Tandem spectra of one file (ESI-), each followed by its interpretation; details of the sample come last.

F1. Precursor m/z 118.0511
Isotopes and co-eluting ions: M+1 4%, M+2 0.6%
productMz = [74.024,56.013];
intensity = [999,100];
Likely threonine, CC(O)C(N)C(=O)O (C4H9NO3, [M-H]-). Eluted at 341 s.
Peak assignments: 56.013: C2H2NO- (C2H6O2 lost); 74.024: C2H4NO2- glycinate
Chance of each structure for C4H9NO3 [M-H]-: threonine, CC(O)C(N)C(=O)O: 0.73; 1-amino-1,3-dihydroxybutan-2-one, CC(O)C(=O)C(N)O: 0.05; CC(O)C(O)C=NO (in silico): 0.03; not listed: 0.19

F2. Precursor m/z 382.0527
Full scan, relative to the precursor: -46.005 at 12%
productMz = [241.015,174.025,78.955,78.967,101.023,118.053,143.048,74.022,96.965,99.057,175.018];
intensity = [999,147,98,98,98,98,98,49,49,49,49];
Ranked ion formulas (unconfirmed): C15H16N3O5S2- 0.34; C15H13FN3O6S- 0.14. Eluted at 345 s.

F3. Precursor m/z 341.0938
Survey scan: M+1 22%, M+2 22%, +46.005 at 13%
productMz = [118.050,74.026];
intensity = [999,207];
Low-mass fragments fit 118.050 C4H8NO3-, 74.026 C2H4NO2-. Ranked ion formulas (unconfirmed): C13H17N4O5S- 0.11. Eluted at 341 s.

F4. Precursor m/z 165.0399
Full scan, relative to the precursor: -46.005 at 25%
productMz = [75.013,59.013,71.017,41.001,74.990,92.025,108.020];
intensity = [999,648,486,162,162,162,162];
The ion is C5H9O6-. A better scan would help confirm this. Much of the strong signal is not assigned to this ion. Eluted at 341 s.

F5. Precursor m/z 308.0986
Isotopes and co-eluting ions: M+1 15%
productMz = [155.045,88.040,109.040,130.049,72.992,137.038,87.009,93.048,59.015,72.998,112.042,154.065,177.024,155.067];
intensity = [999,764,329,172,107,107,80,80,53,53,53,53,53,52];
Low-mass fragments fit 112.042 C5H6NO2-, 88.040 C3H6NO2-, 87.009 C3H3O3-, 72.992 C2HO3-, 59.015 C2H3O2-. Eluted at 339 s.

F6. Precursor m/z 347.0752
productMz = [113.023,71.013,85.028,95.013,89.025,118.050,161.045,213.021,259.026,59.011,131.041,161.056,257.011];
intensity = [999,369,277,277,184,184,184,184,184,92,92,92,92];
Tentative composition C11H20ClO10-. Another ion of the same compound would help confirm this. Much of the strong signal is not assigned to this ion. Eluted at 345 s.

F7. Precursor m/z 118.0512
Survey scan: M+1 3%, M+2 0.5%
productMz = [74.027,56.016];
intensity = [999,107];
The ion is C4H8NO3-. A better scan would help confirm this. Much of the strong signal is not assigned to this ion. Eluted at 344 s.

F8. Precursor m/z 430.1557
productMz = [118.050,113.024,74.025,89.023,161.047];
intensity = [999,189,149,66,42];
Tentative composition C15H28NO13-. Eluted at 340 s.
Peak assignments: 74.025: C2H4NO2-; 89.023: C3H5O3-; 113.024: C5H5O3-; 118.050: C4H8NO3-; 161.047: C6H9O5-

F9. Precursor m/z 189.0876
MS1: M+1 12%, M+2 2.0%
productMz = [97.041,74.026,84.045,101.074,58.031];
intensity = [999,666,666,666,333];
Tentative composition C7H13N2O4-. Likely class: Carboxylic acids and derivatives. Eluted at 342 s.
Peak assignments: 74.026: C2H4NO2-; 84.045: C4H6NO-; 97.041: C4H5N2O- (C3H8O3 lost)
Chance of each structure for C7H14N2O4 [M-H]-: alanyl-threonine, CC(N)C(=O)NC(C(=O)O)C(C)O: 0.25; not listed: 0.75

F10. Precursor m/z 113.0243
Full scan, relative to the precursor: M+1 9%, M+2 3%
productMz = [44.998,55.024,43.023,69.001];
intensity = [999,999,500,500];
Tentative composition C5H5O3-. Much of the strong signal is not assigned to this ion. Eluted at 346 s.

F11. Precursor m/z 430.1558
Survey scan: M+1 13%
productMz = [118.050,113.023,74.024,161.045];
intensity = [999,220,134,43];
Tentative composition C15H28NO13-. Eluted at 341 s.
Peak assignments: 74.024: C2H4NO2-; 118.050: C4H8NO3-; 161.045: C6H9O5-

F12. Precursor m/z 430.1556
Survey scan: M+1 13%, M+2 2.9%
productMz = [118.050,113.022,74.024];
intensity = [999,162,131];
Tentative composition C15H28NO13-. Eluted at 344 s.
Peak assignments: 74.024: C2H4NO2-; 118.050: C4H8NO3-

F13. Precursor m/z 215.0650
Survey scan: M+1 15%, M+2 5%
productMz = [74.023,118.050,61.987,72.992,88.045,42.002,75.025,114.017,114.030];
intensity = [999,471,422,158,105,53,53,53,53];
Low-mass fragments fit 118.050 C4H8NO3-, 72.992 C2HO3-. Eluted at 343 s.

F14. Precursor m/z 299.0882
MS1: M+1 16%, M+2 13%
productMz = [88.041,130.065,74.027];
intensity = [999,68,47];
Tentative composition C10H14F3N2O5-. Another ion of the same compound would help confirm this. Eluted at 339 s.
Peak assignments: 88.041: C3H6NO2-

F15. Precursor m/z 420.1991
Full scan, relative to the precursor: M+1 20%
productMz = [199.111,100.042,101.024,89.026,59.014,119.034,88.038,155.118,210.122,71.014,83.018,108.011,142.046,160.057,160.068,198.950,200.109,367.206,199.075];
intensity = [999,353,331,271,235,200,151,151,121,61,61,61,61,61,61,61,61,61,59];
Tentative composition C17H30N3O9-. Eluted at 339 s.
Peak assignments: 59.014: C2H3O2-; 71.014: C3H3O2-; 101.024: C4H5O3-; 155.118: C8H15N2O-; 200.109: C13H14NO-
Chance of each structure for C17H31N3O9 [M-H]-: CC(=O)NC1C(OC(C)C(NC(=O)C(N)C(C)C)C(=O)O)OC(CO)C(O)C1O (in silico): 0.06; CC(=O)NC1C(OC(C)C(N)C(=O)NC(C(=O)O)C(C)C)OC(CO)C(O)C1O (in silico): 0.04; not listed: 0.90

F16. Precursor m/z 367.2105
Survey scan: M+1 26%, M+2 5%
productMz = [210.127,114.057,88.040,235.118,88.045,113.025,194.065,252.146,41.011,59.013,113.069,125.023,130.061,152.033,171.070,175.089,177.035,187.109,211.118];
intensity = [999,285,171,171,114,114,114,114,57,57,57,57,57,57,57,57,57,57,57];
Tentative composition C16H27N6O4-. Eluted at 339 s.
Peak assignments: 88.040: C3H6NO2-; 113.025: C5H5O3-; 114.057: C5H8NO2-; 130.061: C4H8N3O2-; 175.089: C10H11N2O-; 187.109: C8H15N2O3-; 252.146: C11H18N5O2-
Chance of each structure for C16H28N6O4 [M-H]-: H-arg-pro-pro-oh sulfate salt, NC(N)=NCCCC(N)C(=O)N1CCCC1C(=O)N1CCCC1C(=O)O: 0.44; not listed: 0.56

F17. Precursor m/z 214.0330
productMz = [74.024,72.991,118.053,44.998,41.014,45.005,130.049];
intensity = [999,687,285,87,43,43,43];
Low-mass fragments fit 74.024 C2H4NO2-. Ranked ion formulas (unconfirmed): C6H7F3NO4- 0.37. Eluted at 342 s.

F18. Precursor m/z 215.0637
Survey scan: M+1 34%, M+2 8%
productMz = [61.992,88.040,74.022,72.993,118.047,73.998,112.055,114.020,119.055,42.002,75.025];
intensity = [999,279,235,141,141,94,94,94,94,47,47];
Low-mass fragments fit 88.040 C3H6NO2-, 72.993 C2HO3-. Eluted at 341 s.

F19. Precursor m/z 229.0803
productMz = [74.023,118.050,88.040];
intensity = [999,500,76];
Low-mass fragments fit 118.050 C4H8NO3-, 88.040 C3H6NO2-. Eluted at 341 s.

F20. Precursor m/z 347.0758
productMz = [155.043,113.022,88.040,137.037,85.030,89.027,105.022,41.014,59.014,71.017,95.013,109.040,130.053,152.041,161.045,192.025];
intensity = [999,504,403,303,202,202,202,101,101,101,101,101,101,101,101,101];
The ion is C11H20ClO10-. Another ion of the same compound would help confirm this. Much of the strong signal is not assigned to this ion. Eluted at 339 s.

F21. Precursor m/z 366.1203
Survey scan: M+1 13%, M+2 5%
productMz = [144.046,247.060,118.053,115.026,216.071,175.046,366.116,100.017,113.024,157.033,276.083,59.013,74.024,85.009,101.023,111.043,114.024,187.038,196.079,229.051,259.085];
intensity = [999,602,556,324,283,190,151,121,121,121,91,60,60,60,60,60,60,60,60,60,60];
Low-mass fragments fit 74.024 C2H4NO2-, 59.013 C2H3O2-. Eluted at 341 s.

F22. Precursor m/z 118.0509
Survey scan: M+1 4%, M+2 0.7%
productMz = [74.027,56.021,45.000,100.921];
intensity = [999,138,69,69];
The ion is C4H8NO3-. A better scan would help confirm this. Much of the strong signal is not assigned to this ion. Eluted at 340 s.

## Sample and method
Organism or sample type: Homo sapiens
Mass spectrometer: ABI Sciex 6600 TripleTOF
Strain: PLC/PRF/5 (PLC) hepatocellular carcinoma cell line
Genotype: circLARP2 knockout
Material: Cultured cells
Run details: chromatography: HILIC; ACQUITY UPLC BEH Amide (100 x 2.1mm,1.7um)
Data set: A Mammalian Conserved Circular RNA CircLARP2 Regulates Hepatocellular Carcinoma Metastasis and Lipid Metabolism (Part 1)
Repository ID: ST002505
